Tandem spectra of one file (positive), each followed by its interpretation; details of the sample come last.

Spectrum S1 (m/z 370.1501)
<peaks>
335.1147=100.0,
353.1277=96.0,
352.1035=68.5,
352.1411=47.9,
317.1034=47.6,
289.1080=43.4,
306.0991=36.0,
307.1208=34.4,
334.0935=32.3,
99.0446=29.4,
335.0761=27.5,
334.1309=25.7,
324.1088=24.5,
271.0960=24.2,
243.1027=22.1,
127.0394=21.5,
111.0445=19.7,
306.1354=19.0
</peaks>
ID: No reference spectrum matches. No formula scored well. Mass differences fit H2O to 352.1411, H2O + NH3 to 335.1147, 2 H2O to 334.1309, C2H6O to 324.1088. By mass alone: 127.0394 C6H7O3+, 111.0445 C6H7O2+, 99.0446 C5H7O2+. Eluted at 2.6 min.

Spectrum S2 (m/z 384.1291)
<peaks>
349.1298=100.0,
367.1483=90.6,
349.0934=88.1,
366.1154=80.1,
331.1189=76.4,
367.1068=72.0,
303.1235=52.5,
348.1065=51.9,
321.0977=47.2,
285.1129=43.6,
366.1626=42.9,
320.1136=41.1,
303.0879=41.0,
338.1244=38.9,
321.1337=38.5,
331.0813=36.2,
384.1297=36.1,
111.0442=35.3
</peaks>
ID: Ion formula probably C17H22NO9+. (p = 0.85). Eluted at 2.7 min.
Peak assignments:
- 111.0442 = C6H7O2+
- 303.0879 = C16H15O6+ (loss of CH7NO3)
- 320.1136 = C16H18NO6+ (loss of CH2O2 + H2O)
- 321.0977 = C16H17O7+ (loss of CH5NO2)
- 331.0813 = C17H15O7+ (loss of 2 H2O + NH3)
- 338.1244 = C16H20NO7+ (loss of CH2O2)
- 349.0934 = C17H17O8+ (loss of H2O + NH3)
- 384.1297 = C17H22NO9+ precursor

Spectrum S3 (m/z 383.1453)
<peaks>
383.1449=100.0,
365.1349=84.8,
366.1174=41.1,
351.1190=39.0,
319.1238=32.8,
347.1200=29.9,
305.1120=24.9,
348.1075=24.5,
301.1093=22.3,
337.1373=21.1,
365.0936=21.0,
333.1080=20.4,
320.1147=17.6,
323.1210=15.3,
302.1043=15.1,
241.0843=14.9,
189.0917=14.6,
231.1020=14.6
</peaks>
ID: Ion formula probably C17H23N2O8+. A better scan would help confirm this. (p = 0.88). Eluted at 2.6 min.
Peak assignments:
- 189.0917 = C12H13O2+ (loss of C5H10N2O6)
- 231.1020 = C14H15O3+ (loss of C3H8N2O5)
- 302.1043 = C16H16NO5+ (loss of CH7NO3)
- 305.1120 = C12H19NO8+•
- 320.1147 = C16H18NO6+ (loss of CH5NO2)
- 333.1080 = C16H17N2O6+ (loss of CH6O2)
- 351.1190 = C16H19N2O7+ (loss of CH4O)
- 365.1349 = C17H21N2O7+ (loss of H2O)
- 383.1449 = C17H23N2O8+ precursor

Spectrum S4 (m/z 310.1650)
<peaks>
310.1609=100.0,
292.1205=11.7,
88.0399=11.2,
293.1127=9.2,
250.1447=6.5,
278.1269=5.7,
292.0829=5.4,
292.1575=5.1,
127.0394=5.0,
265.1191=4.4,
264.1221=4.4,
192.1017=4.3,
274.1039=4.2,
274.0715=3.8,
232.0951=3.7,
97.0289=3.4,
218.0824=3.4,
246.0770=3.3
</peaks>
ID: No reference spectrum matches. No formula scored well. Mass differences fit C2H4O2 to 250.1447. By mass alone: 127.0394 C6H7O3+, 97.0289 C5H5O2+, 88.0399 C3H6NO2+. Eluted at 2.2 min.

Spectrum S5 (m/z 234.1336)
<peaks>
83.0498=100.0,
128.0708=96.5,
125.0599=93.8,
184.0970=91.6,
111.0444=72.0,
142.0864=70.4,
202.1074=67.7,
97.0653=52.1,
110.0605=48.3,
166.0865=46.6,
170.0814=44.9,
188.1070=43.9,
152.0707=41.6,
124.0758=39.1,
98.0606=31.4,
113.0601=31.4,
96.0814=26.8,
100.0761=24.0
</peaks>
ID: Tentatively N-(4-hydroxy-2,5-dimethoxy-6-methyloxan-3-yl)acetamide, COC1OC(C)C(OC)C(O)C1NC(C)=O or a related isomer (C10H19NO5, [M+H]+). Likely class: Organooxygen compounds. (p = 0.51). Eluted at 2.1 min.
Peak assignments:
- 83.0498 = C5H7O+ (loss of C5H13NO4)
- 96.0814 = C6H10N+ (loss of C4H10O5)
- 97.0653 = C6H9O+ (loss of C4H11NO4)
- 98.0606 = C5H8NO+ (loss of C5H12O4)
- 100.0761 = C5H10NO+ (loss of C5H10O4)
- 110.0605 = C6H8NO+ (loss of C4H12O4)
- 111.0444 = C6H7O2+ (loss of C4H13NO3)
- 113.0601 = C6H9O2+ (loss of C4H11NO3)
- 124.0758 = C7H10NO+ (loss of C3H10O4)
- 125.0599 = C7H9O2+ (loss of C3H11NO3)
- 128.0708 = C6H10NO2+ (loss of C4H10O3)
- 142.0864 = C7H12NO2+ (loss of C3H8O3)
- 152.0707 = C8H10NO2+ (loss of C2H10O3)
- 166.0865 = C9H12NO2+ (loss of CH8O3)
- 170.0814 = C8H12NO3+ (loss of C2H8O2)
- 184.0970 = C9H14NO3+ (loss of CH6O2)
- 202.1074 = C9H16NO4+ (loss of CH4O)

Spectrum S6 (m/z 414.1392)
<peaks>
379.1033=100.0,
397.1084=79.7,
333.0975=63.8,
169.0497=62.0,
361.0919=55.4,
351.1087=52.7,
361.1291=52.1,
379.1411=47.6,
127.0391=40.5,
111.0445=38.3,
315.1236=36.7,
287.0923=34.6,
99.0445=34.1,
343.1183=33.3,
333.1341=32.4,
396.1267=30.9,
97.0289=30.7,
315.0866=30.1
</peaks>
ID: Ion C18H24NO10+, likely [M+NH4]+ of C18H20O10; structure open. (p = 0.87). Eluted at 2.6 min.
Peak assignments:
- 97.0289 = C5H5O2+
- 99.0445 = C5H7O2+
- 111.0445 = C6H7O2+
- 127.0391 = C6H7O3+
- 169.0497 = C8H9O4+
- 287.0923 = C16H15O5+ (loss of C2H9NO5)
- 315.0866 = C17H15O6+ (loss of CH9NO4)
- 333.0975 = C17H17O7+ (loss of CH7NO3)
- 351.1087 = C17H19O8+ (loss of CH5NO2)
- 361.0919 = C18H17O8+ (loss of 2 H2O + NH3)
- 379.1033 = C18H19O9+ (loss of H2O + NH3)

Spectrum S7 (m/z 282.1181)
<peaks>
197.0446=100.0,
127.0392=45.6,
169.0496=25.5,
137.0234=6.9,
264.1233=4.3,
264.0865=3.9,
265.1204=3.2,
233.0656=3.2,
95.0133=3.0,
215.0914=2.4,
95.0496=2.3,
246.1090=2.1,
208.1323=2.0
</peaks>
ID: Ion C10H20NO8+, likely [M+NH4]+ of C10H16O8; structure open. (p = 0.88). Eluted at 2.6 min.
Peak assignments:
- 127.0392 = C6H7O3+ (loss of C4H13NO5)
- 137.0234 = C7H5O3+ (loss of C3H15NO5)
- 169.0496 = C8H9O4+ (loss of C2H11NO4)
- 197.0446 = C9H9O5+ (loss of CH11NO3)

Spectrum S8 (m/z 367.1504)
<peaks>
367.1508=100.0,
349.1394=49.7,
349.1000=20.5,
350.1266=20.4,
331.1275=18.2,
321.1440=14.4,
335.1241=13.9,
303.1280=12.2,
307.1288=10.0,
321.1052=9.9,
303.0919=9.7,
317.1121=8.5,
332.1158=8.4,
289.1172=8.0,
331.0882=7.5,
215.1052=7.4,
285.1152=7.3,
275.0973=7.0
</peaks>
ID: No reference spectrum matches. No formula scored well. Eluted at 2.5 min.

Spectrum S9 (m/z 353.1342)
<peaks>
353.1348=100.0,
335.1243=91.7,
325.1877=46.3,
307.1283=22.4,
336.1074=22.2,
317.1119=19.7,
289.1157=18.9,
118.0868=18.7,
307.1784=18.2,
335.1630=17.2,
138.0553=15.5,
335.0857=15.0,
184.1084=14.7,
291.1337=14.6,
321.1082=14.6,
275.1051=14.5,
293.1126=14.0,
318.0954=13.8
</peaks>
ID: Ion formula probably C16H21N2O7+. Eluted at 2.2 min.

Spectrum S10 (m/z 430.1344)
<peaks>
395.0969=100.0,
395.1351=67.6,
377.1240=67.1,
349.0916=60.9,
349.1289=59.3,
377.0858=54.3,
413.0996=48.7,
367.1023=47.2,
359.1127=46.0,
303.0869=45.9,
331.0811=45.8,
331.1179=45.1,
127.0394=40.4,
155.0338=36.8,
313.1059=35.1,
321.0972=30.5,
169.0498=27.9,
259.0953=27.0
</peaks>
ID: Ion C18H24NO11+, likely [M+NH4]+ of C18H20O11; structure open. Eluted at 2.4 min.

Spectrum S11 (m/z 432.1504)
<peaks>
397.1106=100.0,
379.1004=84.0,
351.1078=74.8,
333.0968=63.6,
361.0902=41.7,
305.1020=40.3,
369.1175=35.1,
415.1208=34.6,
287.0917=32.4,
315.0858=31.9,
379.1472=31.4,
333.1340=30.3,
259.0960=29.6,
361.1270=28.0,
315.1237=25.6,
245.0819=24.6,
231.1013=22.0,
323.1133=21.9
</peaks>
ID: Composition C18H26NO11+; not identified further. A better scan would help confirm this. (p = 0.97). Eluted at 2.6 min.
Peak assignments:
- 287.0917 = C16H15O5+ (loss of C2H11NO6)
- 305.1020 = C16H17O6+ (loss of C2H9NO5)
- 323.1133 = C16H19O7+ (loss of C2H7NO4)
- 333.0968 = C17H17O7+ (loss of CH9NO4)
- 351.1078 = C17H19O8+ (loss of CH7NO3)
- 379.1472 = C15H25NO10+•

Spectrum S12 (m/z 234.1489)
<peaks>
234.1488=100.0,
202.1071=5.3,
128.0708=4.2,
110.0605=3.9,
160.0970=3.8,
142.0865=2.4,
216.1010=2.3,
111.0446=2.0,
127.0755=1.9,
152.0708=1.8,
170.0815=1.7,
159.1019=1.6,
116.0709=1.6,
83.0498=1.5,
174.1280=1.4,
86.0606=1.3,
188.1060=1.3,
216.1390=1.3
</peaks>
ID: Composition C14H20NO2+; not identified further. (p = 0.99). Eluted at 2.7 min.
Peak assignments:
- 83.0498 = C5H7O+ (loss of C9H13NO)
- 86.0606 = C4H8NO+ (loss of C10H12O)
- 110.0605 = C6H8NO+ (loss of C8H12O)
- 111.0446 = C6H7O2+ (loss of C8H13N)
- 116.0709 = C5H10NO2+ (loss of C9H10)
- 127.0755 = C7H11O2+ (loss of C7H9N)
- 128.0708 = C6H10NO2+ (loss of C8H10)
- 142.0865 = C7H12NO2+ (loss of C7H8)
- 152.0708 = C8H10NO2+ (loss of C6H10)
- 174.1280 = C12H16N+ (loss of C2H4O2)
- 216.1390 = C14H18NO+ (loss of H2O)
- 234.1488 = C14H20NO2+ precursor

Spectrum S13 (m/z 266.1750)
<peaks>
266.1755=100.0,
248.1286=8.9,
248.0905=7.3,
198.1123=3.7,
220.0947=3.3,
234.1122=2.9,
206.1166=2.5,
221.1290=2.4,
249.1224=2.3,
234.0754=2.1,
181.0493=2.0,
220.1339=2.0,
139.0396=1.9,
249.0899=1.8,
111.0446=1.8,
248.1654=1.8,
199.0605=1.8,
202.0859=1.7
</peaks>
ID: Composition C15H24NO3+; not identified further. A better scan would help confirm this. Eluted at 2.5 min.

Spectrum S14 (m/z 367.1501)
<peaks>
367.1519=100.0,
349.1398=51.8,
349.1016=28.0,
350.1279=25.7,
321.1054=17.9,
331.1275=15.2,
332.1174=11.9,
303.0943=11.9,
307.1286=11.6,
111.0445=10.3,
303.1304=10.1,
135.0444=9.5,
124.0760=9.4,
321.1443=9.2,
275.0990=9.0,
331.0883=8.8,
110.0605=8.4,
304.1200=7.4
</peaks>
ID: Ion formula probably C17H23N2O7+. Another ion of the same compound would help confirm this. (p = 0.74). Eluted at 2.1 min.
Peak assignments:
- 110.0605 = C6H8NO+
- 111.0445 = C6H7O2+
- 124.0760 = C7H10NO+
- 135.0444 = C8H7O2+
- 304.1200 = C16H18NO5+ (loss of CH5NO2)
- 349.1398 = C17H21N2O6+ (loss of H2O)
- 367.1519 = C17H23N2O7+ precursor

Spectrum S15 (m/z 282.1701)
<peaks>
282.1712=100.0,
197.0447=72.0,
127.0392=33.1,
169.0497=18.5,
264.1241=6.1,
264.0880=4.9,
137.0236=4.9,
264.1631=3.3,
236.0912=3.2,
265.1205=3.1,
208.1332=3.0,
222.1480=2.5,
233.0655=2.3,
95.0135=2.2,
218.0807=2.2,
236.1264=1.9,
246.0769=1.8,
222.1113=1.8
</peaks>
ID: Composition C15H24NO4+; not identified further. Eluted at 2.4 min.

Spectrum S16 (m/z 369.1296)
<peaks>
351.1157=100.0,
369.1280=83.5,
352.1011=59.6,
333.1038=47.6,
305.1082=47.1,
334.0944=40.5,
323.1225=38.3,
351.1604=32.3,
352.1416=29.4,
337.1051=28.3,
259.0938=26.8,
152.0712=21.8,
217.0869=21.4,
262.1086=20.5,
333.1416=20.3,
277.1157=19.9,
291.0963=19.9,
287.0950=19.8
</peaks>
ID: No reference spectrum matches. No formula scored well. Mass differences fit CH4O to 337.1051, H2O + NH3 to 334.0944. By mass alone: 152.0712 C8H10NO2+. Eluted at 2.3 min.

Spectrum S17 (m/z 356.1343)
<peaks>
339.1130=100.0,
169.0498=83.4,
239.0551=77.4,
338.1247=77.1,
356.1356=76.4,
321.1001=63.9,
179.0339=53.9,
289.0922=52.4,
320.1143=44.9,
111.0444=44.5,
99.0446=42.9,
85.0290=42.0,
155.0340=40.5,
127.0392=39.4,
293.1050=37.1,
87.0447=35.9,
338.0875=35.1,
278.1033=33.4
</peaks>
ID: Composition C16H22NO8+; not identified further. (p = 0.98). Eluted at 2.5 min.
Peak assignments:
- 85.0290 = C4H5O2+
- 87.0447 = C4H7O2+
- 99.0446 = C5H7O2+
- 111.0444 = C6H7O2+
- 127.0392 = C6H7O3+
- 155.0340 = C7H7O4+
- 169.0498 = C8H9O4+ (loss of C8H13NO4)
- 179.0339 = C9H7O4+ (loss of C7H15NO4)
- 239.0551 = C11H11O6+ (loss of C5H11NO2)
- 278.1033 = C14H16NO5+ (loss of C2H6O3)
- 289.0922 = C12H17O8+ (loss of C4H5N)
- 320.1143 = C16H18NO6+ (loss of 2 H2O)
- 338.1247 = C16H20NO7+ (loss of H2O)
- 356.1356 = C16H22NO8+ precursor

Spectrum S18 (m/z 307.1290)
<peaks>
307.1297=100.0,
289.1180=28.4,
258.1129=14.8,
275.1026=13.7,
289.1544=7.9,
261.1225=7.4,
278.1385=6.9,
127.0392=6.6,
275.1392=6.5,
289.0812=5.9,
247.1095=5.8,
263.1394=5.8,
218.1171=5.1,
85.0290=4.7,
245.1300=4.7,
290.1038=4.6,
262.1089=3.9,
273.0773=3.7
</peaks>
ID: Ion formula probably C15H19N2O5+. Eluted at 2.4 min.

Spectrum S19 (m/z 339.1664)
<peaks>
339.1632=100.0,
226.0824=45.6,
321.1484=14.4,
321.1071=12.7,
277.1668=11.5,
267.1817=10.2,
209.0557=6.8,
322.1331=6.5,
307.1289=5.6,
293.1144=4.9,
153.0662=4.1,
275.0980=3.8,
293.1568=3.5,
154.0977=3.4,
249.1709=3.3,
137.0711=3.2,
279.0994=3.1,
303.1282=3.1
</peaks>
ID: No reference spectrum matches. No formula scored well. By mass alone: 154.0977 C7H12N3O+, 153.0662 C7H9N2O2+. Eluted at 2.5 min.

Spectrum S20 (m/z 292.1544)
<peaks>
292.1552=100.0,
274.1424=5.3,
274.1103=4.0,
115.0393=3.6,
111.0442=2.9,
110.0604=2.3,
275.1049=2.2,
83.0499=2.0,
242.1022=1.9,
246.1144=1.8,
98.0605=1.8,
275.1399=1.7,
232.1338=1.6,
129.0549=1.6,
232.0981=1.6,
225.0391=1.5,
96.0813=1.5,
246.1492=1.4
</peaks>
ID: Ion C16H22NO4+, likely [M+H]+ of C16H21NO4; structure open. (p = 0.79). Eluted at 2.1 min.
Chance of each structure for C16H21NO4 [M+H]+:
- 4-cyano-4-(3,4-dimethoxyphenyl)-5-methylhexanoic acid, COc1ccc(C(C#N)(CCC(=O)O)C(C)C)cc1OC 0.13
- OC1OCC(c2ccccc2)N2CCC3(CC12)OCCO3 0.03
- something else 0.84
Peak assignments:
- 83.0499 = C5H7O+
- 96.0813 = C6H10N+ (loss of C10H12O4)
- 98.0605 = C5H8NO+ (loss of C11H14O3)
- 110.0604 = C6H8NO+ (loss of C10H14O3)
- 111.0442 = C6H7O2+ (loss of C10H15NO2)
- 115.0393 = C5H7O3+ (loss of C11H15NO)
- 129.0549 = C6H9O3+ (loss of C10H13NO)
- 232.0981 = C13H14NO3+ (loss of C3H8O)
- 232.1338 = C14H18NO2+ (loss of C2H4O2)
- 246.1144 = C14H16NO3+ (loss of C2H6O)
- 246.1492 = C15H20NO2+ (loss of CH2O2)
- 292.1552 = C16H22NO4+ precursor

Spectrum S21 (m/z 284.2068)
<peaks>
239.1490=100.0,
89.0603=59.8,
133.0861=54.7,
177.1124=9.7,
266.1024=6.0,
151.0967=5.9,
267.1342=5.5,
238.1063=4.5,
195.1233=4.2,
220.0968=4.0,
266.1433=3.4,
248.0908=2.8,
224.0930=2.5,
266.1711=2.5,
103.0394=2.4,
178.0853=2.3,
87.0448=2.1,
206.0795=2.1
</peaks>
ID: Tentatively 3,6,9,12,15-Pentaoxaheptadecan-1-ol, CCOCCOCCOCCOCCOCCO (C12H26O6, [M+NH4]+). Likely class: Organooxygen compounds. (p = 0.53). Eluted at 2.4 min.
Chance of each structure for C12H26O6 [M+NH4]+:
- 3,6,9,12,15-Pentaoxaheptadecan-1-ol, CCOCCOCCOCCOCCOCCO 0.53
- something else 0.47
Peak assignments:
- 89.0603 = C4H9O2+ (loss of C8H21NO4)
- 133.0861 = C6H13O3+ (loss of C6H17NO3)
- 151.0967 = C6H15O4+ (loss of C6H15NO2)
- 195.1233 = C8H19O5+ (loss of C4H11NO)
- 239.1490 = C10H23O6+ (loss of C2H7N)

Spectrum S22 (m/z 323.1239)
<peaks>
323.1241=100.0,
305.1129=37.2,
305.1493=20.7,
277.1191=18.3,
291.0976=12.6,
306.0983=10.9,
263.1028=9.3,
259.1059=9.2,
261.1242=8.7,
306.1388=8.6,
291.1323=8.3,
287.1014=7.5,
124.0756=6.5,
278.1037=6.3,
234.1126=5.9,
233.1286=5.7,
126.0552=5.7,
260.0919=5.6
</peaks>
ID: Composition C15H19N2O6+; not identified further. (p = 0.99). Eluted at 2.2 min.
Peak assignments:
- 124.0756 = C7H10NO+ (loss of C8H9NO5)
- 126.0552 = C6H8NO2+ (loss of C9H11NO4)
- 233.1286 = C13H17N2O2+ (loss of C2H2O4)
- 234.1126 = C13H16NO3+ (loss of C2H3NO3)
- 259.1059 = C11H17NO6+•
- 260.0919 = C14H14NO4+ (loss of CH5NO2)
- 261.1242 = C14H17N2O3+ (loss of CH2O3)
- 263.1028 = C13H15N2O4+ (loss of C2H4O2)
- 277.1191 = C14H17N2O4+ (loss of CH2O2)
- 278.1037 = C14H16NO5+ (loss of CH3NO)
- 291.0976 = C14H15N2O5+ (loss of CH4O)
- 306.0983 = C15H16NO6+ (loss of NH3)
- 323.1241 = C15H19N2O6+ precursor

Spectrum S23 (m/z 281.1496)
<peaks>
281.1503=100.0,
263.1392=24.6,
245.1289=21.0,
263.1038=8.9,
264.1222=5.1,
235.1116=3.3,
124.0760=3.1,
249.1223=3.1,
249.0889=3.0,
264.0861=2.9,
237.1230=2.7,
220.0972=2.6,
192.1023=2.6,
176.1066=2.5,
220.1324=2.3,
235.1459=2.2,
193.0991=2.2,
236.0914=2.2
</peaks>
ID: Composition C14H21N2O4+; not identified further. A better scan would help confirm this. (p = 0.93). Eluted at 2.6 min.
Peak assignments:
- 124.0760 = C7H10NO+ (loss of C7H11NO3)
- 192.1023 = C11H14NO2+ (loss of C3H7NO2)
- 220.0972 = C12H14NO3+ (loss of C2H7NO)
- 235.1459 = C13H19N2O2+ (loss of CH2O2)
- 245.1289 = C14H17N2O2+ (loss of 2 H2O)
- 263.1392 = C14H19N2O3+ (loss of H2O)
- 281.1503 = C14H21N2O4+ precursor

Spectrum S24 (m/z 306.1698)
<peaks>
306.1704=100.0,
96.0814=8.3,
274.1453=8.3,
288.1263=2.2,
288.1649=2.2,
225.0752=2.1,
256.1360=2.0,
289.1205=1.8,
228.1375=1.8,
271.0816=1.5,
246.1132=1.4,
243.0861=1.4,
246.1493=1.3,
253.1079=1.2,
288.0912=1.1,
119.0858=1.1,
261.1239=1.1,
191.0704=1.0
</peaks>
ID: Ion C17H24NO4+, likely [M+H]+ of C17H23NO4; structure open. (p = 0.87). Eluted at 2.3 min.
Chance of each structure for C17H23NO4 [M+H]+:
- COC1CC=C2CCN3CCCC4(O)COC(=O)C=C4C23C1 0.18
- something else 0.82
Peak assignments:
- 96.0814 = C6H10N+
- 119.0858 = C9H11+ (loss of C8H13NO4)
- 191.0704 = C11H11O3+ (loss of C6H13NO)
- 246.1132 = C14H16NO3+ (loss of C3H8O)
- 246.1493 = C15H20NO2+ (loss of C2H4O2)
- 274.1453 = C16H20NO3+ (loss of CH4O)
- 306.1704 = C17H24NO4+ precursor

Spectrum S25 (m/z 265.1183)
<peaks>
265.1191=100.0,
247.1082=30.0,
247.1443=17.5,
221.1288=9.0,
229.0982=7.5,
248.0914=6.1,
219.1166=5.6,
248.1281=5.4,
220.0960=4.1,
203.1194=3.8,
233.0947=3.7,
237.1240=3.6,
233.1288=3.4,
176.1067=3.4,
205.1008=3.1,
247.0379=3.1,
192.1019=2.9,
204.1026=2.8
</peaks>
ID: Composition C13H17N2O4+; not identified further. Eluted at 2.6 min.

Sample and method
Source given for the study: environmental samples
MS platform: Q Exactive
Preparation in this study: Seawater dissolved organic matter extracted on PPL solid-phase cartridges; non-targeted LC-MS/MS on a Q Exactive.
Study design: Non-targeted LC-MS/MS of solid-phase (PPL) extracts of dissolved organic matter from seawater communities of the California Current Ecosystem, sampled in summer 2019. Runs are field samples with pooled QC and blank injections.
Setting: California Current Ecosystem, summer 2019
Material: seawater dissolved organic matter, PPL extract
Extract: PPL solid-phase extraction
Data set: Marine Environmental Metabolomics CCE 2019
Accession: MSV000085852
